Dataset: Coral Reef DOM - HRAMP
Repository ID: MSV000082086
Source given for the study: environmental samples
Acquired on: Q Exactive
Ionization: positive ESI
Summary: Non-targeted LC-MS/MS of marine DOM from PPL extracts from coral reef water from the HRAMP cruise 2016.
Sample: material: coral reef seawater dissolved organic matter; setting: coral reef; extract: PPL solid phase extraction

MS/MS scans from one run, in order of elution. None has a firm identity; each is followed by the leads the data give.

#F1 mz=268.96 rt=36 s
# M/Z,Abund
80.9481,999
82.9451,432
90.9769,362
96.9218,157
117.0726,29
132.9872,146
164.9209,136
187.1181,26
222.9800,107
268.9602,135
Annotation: Likely inorganic or metal-containing ion. Confidence 0.80.

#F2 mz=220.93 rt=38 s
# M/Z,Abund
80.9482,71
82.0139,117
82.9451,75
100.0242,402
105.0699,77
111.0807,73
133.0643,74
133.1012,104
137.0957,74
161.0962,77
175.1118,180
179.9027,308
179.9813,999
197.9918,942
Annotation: No annotation.

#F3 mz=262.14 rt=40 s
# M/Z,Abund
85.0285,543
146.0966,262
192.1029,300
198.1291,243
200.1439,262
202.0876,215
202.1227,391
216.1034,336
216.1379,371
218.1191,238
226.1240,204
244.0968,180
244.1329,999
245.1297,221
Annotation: By mass alone: 85.0285 C4H5O2+.

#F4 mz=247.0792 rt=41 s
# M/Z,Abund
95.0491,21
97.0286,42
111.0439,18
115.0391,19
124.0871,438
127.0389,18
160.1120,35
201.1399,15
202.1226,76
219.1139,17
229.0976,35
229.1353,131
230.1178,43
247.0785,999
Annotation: By mass alone: 124.0871 C6H10N3+, 97.0286 C5H5O2+.

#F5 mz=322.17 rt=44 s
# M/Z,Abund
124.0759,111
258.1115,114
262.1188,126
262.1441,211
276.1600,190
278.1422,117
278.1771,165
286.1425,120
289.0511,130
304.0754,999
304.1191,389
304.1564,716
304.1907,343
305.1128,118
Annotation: By mass alone: 124.0759 C7H10NO+.

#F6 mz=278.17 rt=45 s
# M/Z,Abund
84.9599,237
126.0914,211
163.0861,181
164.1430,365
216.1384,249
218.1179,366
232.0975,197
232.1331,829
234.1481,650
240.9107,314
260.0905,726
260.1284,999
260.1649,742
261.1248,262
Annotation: By mass alone: 164.1430 C11H18N+, 126.0914 C7H12NO+.

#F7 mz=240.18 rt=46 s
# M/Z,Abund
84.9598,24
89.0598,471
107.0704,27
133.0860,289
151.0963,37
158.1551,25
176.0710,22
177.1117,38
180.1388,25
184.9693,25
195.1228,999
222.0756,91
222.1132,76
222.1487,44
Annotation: No confident match or formula.

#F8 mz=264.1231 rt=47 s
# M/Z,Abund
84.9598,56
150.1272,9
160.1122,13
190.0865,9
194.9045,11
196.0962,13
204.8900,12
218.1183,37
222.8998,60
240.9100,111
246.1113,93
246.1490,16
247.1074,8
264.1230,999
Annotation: By mass alone: 160.1122 C11H14N+, 150.1272 C10H16N+.

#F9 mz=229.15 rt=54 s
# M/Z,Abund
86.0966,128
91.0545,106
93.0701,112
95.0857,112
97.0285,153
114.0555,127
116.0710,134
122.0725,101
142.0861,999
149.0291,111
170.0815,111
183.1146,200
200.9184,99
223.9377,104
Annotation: By mass alone: 86.0966 C5H12N+.

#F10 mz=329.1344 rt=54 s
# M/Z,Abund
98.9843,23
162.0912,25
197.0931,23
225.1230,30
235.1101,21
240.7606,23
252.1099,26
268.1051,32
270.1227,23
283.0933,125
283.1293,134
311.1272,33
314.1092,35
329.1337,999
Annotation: No annotation.

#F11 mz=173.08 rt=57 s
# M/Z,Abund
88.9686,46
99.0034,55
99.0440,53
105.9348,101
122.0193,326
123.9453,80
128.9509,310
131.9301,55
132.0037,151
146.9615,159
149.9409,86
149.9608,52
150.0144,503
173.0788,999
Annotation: Likely inorganic or metal-containing ion. This scan alone may not settle the call. Confidence 0.78.

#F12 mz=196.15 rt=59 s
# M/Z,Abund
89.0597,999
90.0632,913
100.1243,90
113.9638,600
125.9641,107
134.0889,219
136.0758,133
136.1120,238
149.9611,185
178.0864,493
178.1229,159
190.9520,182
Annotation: Unknown.

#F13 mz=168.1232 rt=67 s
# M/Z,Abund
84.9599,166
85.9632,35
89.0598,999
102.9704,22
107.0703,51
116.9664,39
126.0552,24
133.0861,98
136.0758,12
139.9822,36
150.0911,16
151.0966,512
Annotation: By mass alone: 151.0966 C6H15O4+, 107.0703 C4H11O3+.

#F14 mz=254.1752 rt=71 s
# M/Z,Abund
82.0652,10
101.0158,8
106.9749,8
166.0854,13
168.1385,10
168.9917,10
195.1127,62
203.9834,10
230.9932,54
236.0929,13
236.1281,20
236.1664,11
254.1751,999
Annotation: By mass alone: 168.1385 C10H18NO+, 82.0652 C5H8N+.

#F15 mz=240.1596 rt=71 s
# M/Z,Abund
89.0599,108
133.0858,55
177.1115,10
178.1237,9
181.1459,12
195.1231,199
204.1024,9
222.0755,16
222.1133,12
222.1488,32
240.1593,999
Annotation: By mass alone: 133.0858 C6H13O3+, 89.0599 C4H9O2+. Commonly read as 133.0858 (polyethylene glycol unit), 89.0599 (polyethylene glycol unit), though other structures fit.
